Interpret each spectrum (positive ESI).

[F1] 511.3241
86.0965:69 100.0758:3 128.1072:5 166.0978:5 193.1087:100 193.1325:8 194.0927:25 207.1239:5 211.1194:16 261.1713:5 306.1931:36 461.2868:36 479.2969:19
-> Precursor loses CH4O to 479.2969. By mass alone: 86.0965 C5H12N+. No formula scored well. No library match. RT 319 s.

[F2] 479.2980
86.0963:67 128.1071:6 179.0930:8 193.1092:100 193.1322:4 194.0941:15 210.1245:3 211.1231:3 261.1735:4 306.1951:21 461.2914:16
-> By mass alone: 128.1071 C7H14NO+, 86.0963 C5H12N+. No formula scored well. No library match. RT 319 s.

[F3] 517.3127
70.0651:27[C4H8N+] 86.0962:47[C5H12N+] 114.0917:72[C6H12NO+] 228.1591:24[C12H22NO3+] 263.1742:53 308.1959:71 350.2065:36 362.2061:100 370.0352:19 487.2661:50[C22H36N6NaO5+ loss of C2H6]
-> Ion formula probably C24H42N6NaO5+. Another ion of the same compound would help confirm this. RT 320 s.

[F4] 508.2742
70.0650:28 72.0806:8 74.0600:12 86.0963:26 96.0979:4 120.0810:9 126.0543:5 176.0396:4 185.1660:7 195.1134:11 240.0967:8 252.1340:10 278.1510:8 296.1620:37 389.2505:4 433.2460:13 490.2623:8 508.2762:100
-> Precursor loses H2O to 490.2623. By mass alone: 120.0810 C8H10N+, 86.0963 C5H12N+, 74.0600 C3H8NO+, 72.0806 C4H10N+, 70.0650 C4H8N+. No formula scored well. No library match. RT 320 s.

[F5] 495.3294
70.0650:4 74.0600:4 86.0963:100[C5H12N+] 87.0997:14 98.0600:5[C5H8NO+] 128.1069:10[C7H14NO+] 152.0818:4 179.0931:14[C8H11N4O+] 180.0787:4 180.0968:7 183.1494:4[C10H19N2O+] 193.1341:9[C11H17N2O+] 194.1371:9 197.1040:7[C8H13N4O2+] 198.0761:11[C9H12NO4+] 198.1068:4 209.1405:14[C10H17N4O+] 210.1431:17 211.1249:3 211.1454:13 230.1035:22[C11H12N5O+] 283.1665:5[C14H23N2O4+] 292.1775:9[C14H22N5O2+] 293.1810:15[C11H25N4O5+] 343.1870:8 448.2766:6 466.2834:7 480.3263:10
-> Ion formula probably C24H43N6O5+. A better scan would help confirm this. RT 321 s.

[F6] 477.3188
86.0963:29[C5H12N+] 128.1069:3 209.1398:100[C10H17N4O+] 322.2238:13[C16H28N5O2+] 477.3177:17[C24H41N6O4+ precursor]
-> Ion formula probably C24H41N6O4+. Another ion of the same compound would help confirm this. RT 321 s.

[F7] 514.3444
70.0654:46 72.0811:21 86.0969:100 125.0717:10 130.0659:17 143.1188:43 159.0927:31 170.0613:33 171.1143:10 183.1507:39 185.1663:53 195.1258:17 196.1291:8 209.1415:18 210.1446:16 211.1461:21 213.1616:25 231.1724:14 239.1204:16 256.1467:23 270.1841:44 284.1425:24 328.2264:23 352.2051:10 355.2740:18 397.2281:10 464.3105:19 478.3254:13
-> By mass alone: 86.0969 C5H12N+, 72.0811 C4H10N+, 70.0654 C4H8N+. No formula scored well. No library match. RT 322 s.

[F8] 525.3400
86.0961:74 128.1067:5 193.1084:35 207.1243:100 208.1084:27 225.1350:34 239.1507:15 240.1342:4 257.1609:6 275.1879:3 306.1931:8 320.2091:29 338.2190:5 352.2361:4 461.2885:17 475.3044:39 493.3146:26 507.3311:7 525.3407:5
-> By mass alone: 86.0961 C5H12N+. No formula scored well. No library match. RT 323 s.

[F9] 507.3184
70.0650:12[C4H8N+] 86.0964:52[C5H12N+] 116.0720:4 120.0810:8[C8H10N+] 134.0966:100[C9H12N+] 155.0707:4 187.1445:10[C9H19N2O2+] 215.1378:4 217.1344:6[C13H17N2O+] 219.1467:3 221.1040:27[C10H13N4O2+] 221.1405:18 222.0875:6[C10H12N3O3+] 235.1463:9 245.1305:16 245.1864:8[C12H25N2O3+] 263.1402:11[C14H19N2O3+] 334.1883:7 358.2119:8[C20H28N3O3+] 376.2261:4[C25H30NO2+] 385.4226:4 426.1451:3 489.3202:14
-> Likely formula C26H42N4O6 ([M+H]+, ion C26H43N4O6+). RT 324 s.

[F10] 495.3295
86.0963:37[C5H12N+] 128.1070:3 195.1245:32[C9H15N4O+] 209.1403:100[C10H17N4O+] 210.1244:22[C10H16N3O2+] 227.1511:4 277.2038:4 308.2095:5 322.2251:21 463.3052:6 477.3205:28[C24H41N6O4+ loss of H2O] 495.3326:10[C24H43N6O5+ precursor]
-> Ion formula probably C24H43N6O5+. RT 324 s.

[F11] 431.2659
69.0696:3 86.0962:64[C5H12N+] 113.1072:12[C6H13N2+] 130.0651:9[C9H8N+] 132.0807:15[C9H10N+] 141.1023:100[C7H13N2O+] 144.0809:9[C10H10N+] 159.0918:46[C10H11N2+] 170.0603:5[C11H8NO+] 187.0871:18[C11H11N2O+] 227.1549:5[C15H19N2+] 272.1770:31 300.1722:17[C19H24O3+•] 301.1563:23[C20H19N3+•] 318.1830:10
-> Likely formula C23H34N4O4 ([M+H]+, ion C23H35N4O4+). RT 326 s.
Ranked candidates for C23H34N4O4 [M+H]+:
  CCC(C)C(N)C(=O)NC(Cc1c[nH]c2ccccc12)C(=O)NC(C(=O)O)C(C)CC 0.06
  CCC(C)C(NC(=O)C(Cc1c[nH]c2ccccc12)NC(=O)C(N)CC(C)C)C(=O)O 0.04
  not listed 0.90

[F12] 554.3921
86.0964:71[C5H12N+] 114.0913:9[C6H12NO+] 116.0708:14[C5H10NO2+] 120.0809:10[C8H10N+] 136.0754:6[C8H10NO+] 169.9015:5 183.1498:77[C10H19N2O+] 199.1811:24[C11H23N2O+] 211.1449:100[C11H19N2O2+] 221.1407:9 227.1766:15 231.1717:15 249.1722:27[C15H23NO2+•] 250.1746:30 324.2295:65 409.3213:11[C27H41N2O+] 437.3143:18 441.3099:16 490.3267:9[C27H44N3O5+ loss of CH8N2O] 554.3914:21[C28H52N5O6+ precursor]
-> Likely formula C28H51N5O6 ([M+H]+, ion C28H52N5O6+). A better scan would help confirm this. RT 326 s.

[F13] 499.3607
86.0963:100[C5H12N+] 87.0997:7 97.0760:4 99.0917:10[C5H11N2+] 128.1068:5[C7H14NO+] 136.0755:5[C8H10NO+] 136.1120:12[C9H14N+] 142.0981:4 153.1386:7[C9H17N2+] 154.1227:11[C9H16NO+] 161.1073:6[C10H13N2+] 167.0928:88[C7H11N4O+] 178.1340:73[C10H16N3+] 195.1605:63[C10H19N4+] 196.1445:17[C10H18N3O+] 213.1711:35[C10H21N4O+] 280.1761:5[C13H22N5O2+] 367.2706:5[C19H35N4O3+] 409.2929:6[C20H37N6O3+ loss of C4H10O2] 427.3024:9[C20H39N6O4+ loss of C4H8O] 463.3381:20[C24H43N6O3+ loss of 2 H2O] 481.3491:9[C24H45N6O4+ loss of H2O] 499.3599:39[C24H47N6O5+ precursor]
-> Likely formula C24H46N6O5 ([M+H]+, ion C24H47N6O5+). RT 328 s.

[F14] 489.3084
70.0650:23[C4H8N+] 71.0684:8 72.0807:47[C4H10N+] 86.0963:100[C5H12N+] 87.0999:6 120.0808:73[C8H10N+] 121.0843:4 132.1022:4 166.0863:4[C9H12NO2+] 183.1498:14[C10H19N2O+] 184.1522:10 185.1654:14[C10H21N2O+] 191.1287:4 192.1547:3 199.1809:35[C11H23N2O+] 206.9729:3 211.1441:8[C11H19N2O2+] 212.1489:4 213.1597:5[C11H21N2O2+] 219.1506:6 223.1546:4 227.1761:27[C12H23N2O2+] 231.1713:30[C11H23N2O3+] 233.1657:66[C14H21N2O+] 261.1603:25[C15H21N2O2+] 265.1557:30[C14H21N2O3+] 279.1718:6 280.1753:3
-> Likely formula C26H40N4O5 ([M+H]+, ion C26H41N4O5+). RT 329 s.

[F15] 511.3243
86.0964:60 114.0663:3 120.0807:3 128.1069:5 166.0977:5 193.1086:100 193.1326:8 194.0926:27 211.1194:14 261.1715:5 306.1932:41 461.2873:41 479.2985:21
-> Precursor loses CH4O to 479.2985. By mass alone: 86.0964 C5H12N+. No formula scored well. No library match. RT 330 s.

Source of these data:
Sample origin: Burkholderia
Instrument: Orbitrap ID-X
Extract: butanol
Method: Orbitrap ID-X LC-MS/MS
Medium: M20
Study: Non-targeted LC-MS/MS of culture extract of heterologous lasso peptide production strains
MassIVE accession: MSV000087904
